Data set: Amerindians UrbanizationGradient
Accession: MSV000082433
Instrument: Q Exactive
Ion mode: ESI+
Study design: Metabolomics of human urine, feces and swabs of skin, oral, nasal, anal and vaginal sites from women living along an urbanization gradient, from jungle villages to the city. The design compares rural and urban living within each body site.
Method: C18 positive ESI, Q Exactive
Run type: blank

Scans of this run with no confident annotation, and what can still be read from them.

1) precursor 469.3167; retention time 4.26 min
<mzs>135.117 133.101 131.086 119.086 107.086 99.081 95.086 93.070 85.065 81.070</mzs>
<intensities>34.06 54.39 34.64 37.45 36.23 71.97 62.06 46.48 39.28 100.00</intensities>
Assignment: Best ion formula, uncertain: C26H45O7+. Another ion of the same compound would help confirm this.
Annotated peaks: 81.070 C6H9+; 85.065 C5H9O+; 93.070 C7H9+; 95.086 C7H11+; 99.081 C6H11O+; 107.086 C8H11+; 119.086 C9H11+; 131.086 C10H11+; 135.117 C10H15+

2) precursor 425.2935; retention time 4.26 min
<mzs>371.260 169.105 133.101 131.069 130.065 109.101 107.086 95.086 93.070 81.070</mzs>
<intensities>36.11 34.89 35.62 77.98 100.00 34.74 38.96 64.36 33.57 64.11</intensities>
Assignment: C24H41O6+; most likely C24H40O6 as [M+H]+. No structure assigned.
Structure candidates for C24H40O6 [M+H]+, most likely first: muqubilone, CC(=O)CCCC(C)(C)C(=O)CCC(C)=CCCC1(C)CCC(C(C)C(=O)O)OO1 (23%); CCC1C(CCCCCCC2(C)CC(C)(CC(=O)O)OO2)C2C(O)C(O)C=C(C)C12 (4%); not listed (73%)
Annotated peaks: 81.070 C6H9+; 93.070 C7H9+; 95.086 C7H11+; 107.086 C8H11+; 109.101 C8H13+; 371.260 C24H35O3+ (3 H2O lost)

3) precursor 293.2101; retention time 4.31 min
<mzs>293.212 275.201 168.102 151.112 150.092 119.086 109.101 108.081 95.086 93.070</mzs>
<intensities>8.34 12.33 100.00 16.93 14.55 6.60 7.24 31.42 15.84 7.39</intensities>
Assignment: Ion formula C18H29O3+; adduct and structure open. Much of the strong signal is not assigned to this ion.

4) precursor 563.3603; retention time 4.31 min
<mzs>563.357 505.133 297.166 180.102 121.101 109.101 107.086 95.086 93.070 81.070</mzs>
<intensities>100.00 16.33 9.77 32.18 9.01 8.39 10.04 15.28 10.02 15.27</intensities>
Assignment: Fragments with one fitting formula: 109.101 C8H13+, 107.086 C8H11+, 95.086 C7H11+, 93.070 C7H9+, 81.070 C6H9+. No confident formula. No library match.

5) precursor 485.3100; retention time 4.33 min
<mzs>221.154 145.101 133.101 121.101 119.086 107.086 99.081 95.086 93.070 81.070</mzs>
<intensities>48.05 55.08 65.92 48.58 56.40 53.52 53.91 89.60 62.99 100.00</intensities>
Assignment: C26H45O8+; most likely C26H44O8 as [M+H]+. No structure assigned.
Annotated peaks: 81.070 C6H9+; 93.070 C7H9+; 95.086 C7H11+; 99.081 C6H11O+; 107.086 C8H11+; 119.086 C9H11+; 145.101 C11H13+; 221.154 C14H21O2+

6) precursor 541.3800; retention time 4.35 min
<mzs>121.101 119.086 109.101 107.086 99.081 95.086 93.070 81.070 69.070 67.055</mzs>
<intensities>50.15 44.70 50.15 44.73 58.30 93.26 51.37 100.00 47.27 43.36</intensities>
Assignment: Fragments with one fitting formula: 119.086 C9H11+, 109.101 C8H13+, 107.086 C8H11+, 95.086 C7H11+, 93.070 C7H9+, 81.070 C6H9+, 69.070 C5H9+, 67.055 C5H7+. Ranked ion formulas (unconfirmed): C34H54O3P+, score 0.08. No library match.

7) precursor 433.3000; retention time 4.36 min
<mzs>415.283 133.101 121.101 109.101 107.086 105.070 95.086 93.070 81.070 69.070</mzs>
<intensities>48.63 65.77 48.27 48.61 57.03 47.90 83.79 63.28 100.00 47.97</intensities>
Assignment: Fragments with one fitting formula: 109.101 C8H13+, 107.086 C8H11+, 105.070 C8H9+, 95.086 C7H11+, 93.070 C7H9+, 81.070 C6H9+, 69.070 C5H9+. No confident formula. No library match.

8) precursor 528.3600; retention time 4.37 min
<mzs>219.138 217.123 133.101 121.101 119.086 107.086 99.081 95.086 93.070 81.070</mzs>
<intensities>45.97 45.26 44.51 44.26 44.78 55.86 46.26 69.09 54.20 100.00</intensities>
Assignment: Fragments with one fitting formula: 119.086 C9H11+, 107.086 C8H11+, 95.086 C7H11+, 93.070 C7H9+, 81.070 C6H9+. Ranked ion formulas (unconfirmed): C32H51NO3P+, score 0.09. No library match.

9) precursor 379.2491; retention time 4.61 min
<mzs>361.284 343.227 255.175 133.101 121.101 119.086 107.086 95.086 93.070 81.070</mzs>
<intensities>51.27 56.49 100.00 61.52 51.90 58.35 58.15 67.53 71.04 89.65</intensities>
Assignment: Neutral losses: 2 H2O to 343.227. Fragments with one fitting formula: 119.086 C9H11+, 107.086 C8H11+, 95.086 C7H11+, 93.070 C7H9+, 81.070 C6H9+. Ranked ion formulas (unconfirmed): C23H31N4O+, score 0.30. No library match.

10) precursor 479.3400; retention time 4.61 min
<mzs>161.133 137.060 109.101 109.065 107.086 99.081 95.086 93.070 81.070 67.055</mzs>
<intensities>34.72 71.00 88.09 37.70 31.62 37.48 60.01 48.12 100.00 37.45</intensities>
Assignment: C28H47O6+; most likely C28H46O6 as [M+H]+. No structure assigned.
Annotated peaks: 67.055 C5H7+; 81.070 C6H9+; 93.070 C7H9+; 95.086 C7H11+; 99.081 C6H11O+; 107.086 C8H11+; 109.065 C7H9O+; 109.101 C8H13+; 137.060 C8H9O2+; 161.133 C12H17+

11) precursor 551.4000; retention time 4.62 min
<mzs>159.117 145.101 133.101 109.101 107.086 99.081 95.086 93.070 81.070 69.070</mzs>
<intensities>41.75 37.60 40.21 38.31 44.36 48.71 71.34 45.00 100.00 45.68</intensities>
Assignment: Fragments with one fitting formula: 159.117 C12H15+, 145.101 C11H13+, 109.101 C8H13+, 107.086 C8H11+, 95.086 C7H11+, 93.070 C7H9+, 81.070 C6H9+, 69.070 C5H9+. Ranked ion formulas (unconfirmed): C38H51N2O+, score 0.10. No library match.

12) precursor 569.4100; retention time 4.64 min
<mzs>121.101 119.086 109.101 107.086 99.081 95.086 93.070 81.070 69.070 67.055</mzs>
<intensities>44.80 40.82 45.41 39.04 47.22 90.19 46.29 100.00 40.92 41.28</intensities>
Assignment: Fragments with one fitting formula: 119.086 C9H11+, 109.101 C8H13+, 107.086 C8H11+, 95.086 C7H11+, 93.070 C7H9+, 81.070 C6H9+, 69.070 C5H9+, 67.055 C5H7+. Ranked ion formulas (unconfirmed): C38H53N2O2+, score 0.12. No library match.

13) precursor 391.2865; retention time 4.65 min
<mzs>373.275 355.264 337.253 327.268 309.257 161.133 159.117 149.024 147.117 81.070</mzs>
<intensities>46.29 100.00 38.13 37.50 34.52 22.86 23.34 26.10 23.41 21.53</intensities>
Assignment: [M+H]+ of C24H38O4; best candidate, uncertain: 12-Ketolithocholic acid, CC(CCC(=O)O)C1CCC2C3CCC4CC(O)CCC4(C)C3CC(=O)C12C. Likely class: Steroids and steroid derivatives.
Structure candidates for C24H38O4 [M+H]+, most likely first: 12-Ketolithocholic acid, CC(CCC(=O)O)C1CCC2C3CCC4CC(O)CCC4(C)C3CC(=O)C12C (56%); CC(CCC(=O)O)C1CCC2C3CCC4CCCCC4(C)C3C(=O)C(O)C12C (7%); 3beta-Hydroxy-11-oxo-5beta-cholan-24-oic Acid, CC(CCC(=O)O)C1CCC2C3CCC4CC(O)CCC4(C)C3C(=O)CC12C (4%); 3a,7k-chenodeoxy-cholic-acid, CC(CCC(=O)O)C1CCC2C3C(=O)CC4CC(O)CCC4(C)C3CCC12C (4%); 7beta-Hydroxy-12-oxo-5beta-cholan-24-oic Acid, CC(CCC(=O)O)C1CCC2C3C(O)CC4CCCCC4(C)C3CC(=O)C12C (4%); not listed (25%)
Annotated peaks: 81.070 C6H9+; 147.117 C11H15+; 149.024 C8H5O3+; 159.117 C12H15+; 161.133 C12H17+; 309.257 C23H33+ (CH6O4 lost); 327.268 C23H35O+ (CH2O2 + H2O lost); 337.253 C24H33O+ (3 H2O lost); 355.264 C24H35O2+ (2 H2O lost); 373.275 C24H37O3+ (H2O lost)

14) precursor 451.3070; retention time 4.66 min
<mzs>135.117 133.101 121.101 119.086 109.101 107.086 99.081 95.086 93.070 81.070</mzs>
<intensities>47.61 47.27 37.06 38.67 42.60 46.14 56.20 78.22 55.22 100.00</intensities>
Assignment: C26H43O6+; most likely C26H42O6 as [M+H]+. No structure assigned.
Annotated peaks: 81.070 C6H9+; 93.070 C7H9+; 95.086 C7H11+; 99.081 C6H11O+; 107.086 C8H11+; 109.101 C8H13+; 119.086 C9H11+; 135.117 C10H15+

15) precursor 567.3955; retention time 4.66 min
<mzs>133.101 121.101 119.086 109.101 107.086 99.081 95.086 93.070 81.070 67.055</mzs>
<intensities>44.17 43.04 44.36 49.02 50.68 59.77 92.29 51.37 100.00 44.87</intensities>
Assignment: Fragments with one fitting formula: 119.086 C9H11+, 109.101 C8H13+, 107.086 C8H11+, 95.086 C7H11+, 93.070 C7H9+, 81.070 C6H9+, 67.055 C5H7+. No confident formula. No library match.

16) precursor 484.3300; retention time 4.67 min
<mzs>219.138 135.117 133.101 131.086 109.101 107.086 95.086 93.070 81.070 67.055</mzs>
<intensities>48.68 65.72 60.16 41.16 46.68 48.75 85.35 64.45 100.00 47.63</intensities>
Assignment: Fragments with one fitting formula: 135.117 C10H15+, 131.086 C10H11+, 109.101 C8H13+, 107.086 C8H11+, 95.086 C7H11+, 93.070 C7H9+, 81.070 C6H9+, 67.055 C5H7+. Ranked ion formulas (unconfirmed): C26H46NO7+, score 0.12. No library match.

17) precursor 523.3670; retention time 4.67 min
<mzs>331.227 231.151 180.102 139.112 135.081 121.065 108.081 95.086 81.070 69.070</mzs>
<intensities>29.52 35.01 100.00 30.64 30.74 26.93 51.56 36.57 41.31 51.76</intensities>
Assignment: Fragments with one fitting formula: 108.081 C7H10N+, 95.086 C7H11+, 81.070 C6H9+, 69.070 C5H9+. No confident formula. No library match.

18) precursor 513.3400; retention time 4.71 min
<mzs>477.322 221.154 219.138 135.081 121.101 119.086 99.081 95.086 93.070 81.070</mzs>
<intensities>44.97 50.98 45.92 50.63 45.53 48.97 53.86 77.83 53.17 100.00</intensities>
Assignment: Neutral losses: 2 H2O to 477.322. Ranked ion formulas (unconfirmed): C28H49O8+, score 0.54. Top candidate: [M+H]+ of C28H48O8. If C28H49O8+: main product ions: 477.322 C28H45O6+, 221.154 C14H21O2+, 219.138 C14H19O2+, 135.081 C9H11O+, 119.086 C9H11+, 99.081 C6H11O+, 95.086 C7H11+, 93.070 C7H9+, 81.070 C6H9+. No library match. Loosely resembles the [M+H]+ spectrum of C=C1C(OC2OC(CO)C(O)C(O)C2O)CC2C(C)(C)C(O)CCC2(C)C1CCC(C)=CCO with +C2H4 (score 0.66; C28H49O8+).

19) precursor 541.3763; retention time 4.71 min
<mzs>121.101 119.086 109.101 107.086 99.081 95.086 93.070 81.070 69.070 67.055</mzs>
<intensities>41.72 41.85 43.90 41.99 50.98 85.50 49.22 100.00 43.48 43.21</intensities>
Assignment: Fragments with one fitting formula: 119.086 C9H11+, 109.101 C8H13+, 107.086 C8H11+, 95.086 C7H11+, 93.070 C7H9+, 81.070 C6H9+, 69.070 C5H9+, 67.055 C5H7+. Ranked ion formulas (unconfirmed): C30H53O8+, score 0.16. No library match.

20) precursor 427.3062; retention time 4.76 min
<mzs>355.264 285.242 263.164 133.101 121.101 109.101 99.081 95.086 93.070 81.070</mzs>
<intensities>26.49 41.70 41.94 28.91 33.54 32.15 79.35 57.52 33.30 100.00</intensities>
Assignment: Fragments with one fitting formula: 109.101 C8H13+, 95.086 C7H11+, 93.070 C7H9+, 81.070 C6H9+. No confident formula. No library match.

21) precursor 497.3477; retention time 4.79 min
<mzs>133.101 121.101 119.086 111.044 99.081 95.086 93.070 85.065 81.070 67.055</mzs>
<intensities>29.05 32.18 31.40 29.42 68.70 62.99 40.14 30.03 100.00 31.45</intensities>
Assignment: Best ion formula, uncertain: C28H49O7+. Another ion of the same compound would help confirm this.
Annotated peaks: 67.055 C5H7+; 81.070 C6H9+; 85.065 C5H9O+; 93.070 C7H9+; 95.086 C7H11+; 99.081 C6H11O+; 111.044 C6H7O2+; 119.086 C9H11+

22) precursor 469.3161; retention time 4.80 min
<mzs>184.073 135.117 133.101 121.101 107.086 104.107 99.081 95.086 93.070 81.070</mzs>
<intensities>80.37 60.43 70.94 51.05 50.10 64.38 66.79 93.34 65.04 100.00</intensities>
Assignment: Fragments with one fitting formula: 135.117 C10H15+, 107.086 C8H11+, 104.107 C5H14NO+, 95.086 C7H11+, 93.070 C7H9+, 81.070 C6H9+. Possible markers: 104.107 (choline). No confident formula. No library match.

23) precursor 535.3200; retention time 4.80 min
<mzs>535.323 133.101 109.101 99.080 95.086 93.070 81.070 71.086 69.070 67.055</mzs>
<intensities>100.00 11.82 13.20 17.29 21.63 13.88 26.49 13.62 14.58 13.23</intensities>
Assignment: Best ion formula, uncertain: C28H48NaO8+. Another ion of the same compound would help confirm this.
Annotated peaks: 67.055 C5H7+; 69.070 C5H9+; 71.086 C5H11+; 81.070 C6H9+; 93.070 C7H9+; 95.086 C7H11+; 99.080 C6H11O+; 109.101 C8H13+; 535.323 C28H48NaO8+ (precursor)

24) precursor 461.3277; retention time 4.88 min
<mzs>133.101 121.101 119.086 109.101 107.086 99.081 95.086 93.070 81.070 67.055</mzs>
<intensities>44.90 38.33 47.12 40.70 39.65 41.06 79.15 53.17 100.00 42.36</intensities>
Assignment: Ion formula C28H45O5+; adduct and structure open. This scan alone may not settle the call.
Annotated peaks: 67.055 C5H7+; 81.070 C6H9+; 93.070 C7H9+; 95.086 C7H11+; 99.081 C6H11O+; 107.086 C8H11+; 109.101 C8H13+; 119.086 C9H11+

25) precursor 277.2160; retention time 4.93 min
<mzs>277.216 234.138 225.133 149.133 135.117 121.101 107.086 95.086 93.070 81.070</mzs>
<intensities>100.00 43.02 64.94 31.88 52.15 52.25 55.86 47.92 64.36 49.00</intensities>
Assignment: Ion formula C18H29O2+; adduct and structure open.
Annotated peaks: 81.070 C6H9+; 93.070 C7H9+; 95.086 C7H11+; 107.086 C8H11+; 135.117 C10H15+; 149.133 C11H17+; 277.216 C18H29O2+ (precursor)

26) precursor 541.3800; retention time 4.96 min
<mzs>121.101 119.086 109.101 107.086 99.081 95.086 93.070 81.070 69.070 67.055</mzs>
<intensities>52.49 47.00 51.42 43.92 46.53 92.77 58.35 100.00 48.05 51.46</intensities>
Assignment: Fragments with one fitting formula: 119.086 C9H11+, 109.101 C8H13+, 107.086 C8H11+, 95.086 C7H11+, 93.070 C7H9+, 81.070 C6H9+, 69.070 C5H9+, 67.055 C5H7+. Ranked ion formulas (unconfirmed): C34H54O3P+, score 0.08. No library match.

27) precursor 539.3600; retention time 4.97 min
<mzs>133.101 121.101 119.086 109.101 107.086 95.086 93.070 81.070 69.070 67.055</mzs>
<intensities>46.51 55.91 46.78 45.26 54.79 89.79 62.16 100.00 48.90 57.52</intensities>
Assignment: Best ion formula, uncertain: C30H51O8+. This scan alone may not settle the call.
Annotated peaks: 67.055 C5H7+; 69.070 C5H9+; 81.070 C6H9+; 93.070 C7H9+; 95.086 C7H11+; 107.086 C8H11+; 109.101 C8H13+; 119.086 C9H11+

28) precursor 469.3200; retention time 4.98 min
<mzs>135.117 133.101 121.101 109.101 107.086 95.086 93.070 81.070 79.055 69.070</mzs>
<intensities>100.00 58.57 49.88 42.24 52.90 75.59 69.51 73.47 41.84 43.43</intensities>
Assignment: Fragments with one fitting formula: 135.117 C10H15+, 109.101 C8H13+, 107.086 C8H11+, 95.086 C7H11+, 93.070 C7H9+, 81.070 C6H9+, 79.055 C6H7+, 69.070 C5H9+. No confident formula. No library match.

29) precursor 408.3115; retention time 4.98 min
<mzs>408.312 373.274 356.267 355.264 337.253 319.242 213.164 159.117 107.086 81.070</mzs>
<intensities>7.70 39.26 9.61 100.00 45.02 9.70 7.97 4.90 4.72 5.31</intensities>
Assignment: [M+NH4]+ of C24H38O4; a weak lead is 7alpha-hydroxy-3-oxo-5beta-cholan-24-oate, CC(CCC(=O)O)C1CCC2C3C(O)CC4CC(=O)CCC4(C)C3CCC12C or something close to it. Likely class: Steroids and steroid derivatives.
Structure candidates for C24H38O4 [M+NH4]+, most likely first: Apocholic acid, CC(CCC(=O)O)C1CCC2=C3CCC4CC(O)CCC4(C)C3CC(O)C21C (30%); 7alpha-hydroxy-3-oxo-5beta-cholan-24-oate, CC(CCC(=O)O)C1CCC2C3C(O)CC4CC(=O)CCC4(C)C3CCC12C (12%); not listed (58%)
Annotated peaks: 81.070 C6H9+; 107.086 C8H11+; 159.117 C12H15+; 213.164 C16H21+; 319.242 C24H31+ (H11NO4 lost); 337.253 C24H33O+ (H9NO3 lost); 355.264 C24H35O2+ (2 H2O + NH3 lost); 373.274 C24H37O3+ (H2O + NH3 lost); 408.312 C24H42NO4+ (precursor)

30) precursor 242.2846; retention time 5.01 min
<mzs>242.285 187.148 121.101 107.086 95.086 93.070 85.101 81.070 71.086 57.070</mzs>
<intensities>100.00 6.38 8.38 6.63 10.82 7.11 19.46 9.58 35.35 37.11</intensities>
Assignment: Ion formula C16H36N+; adduct and structure open. This scan alone may not settle the call.
Annotated peaks: 57.070 C4H9+; 71.086 C5H11+; 85.101 C6H13+; 242.285 C16H36N+ (precursor)
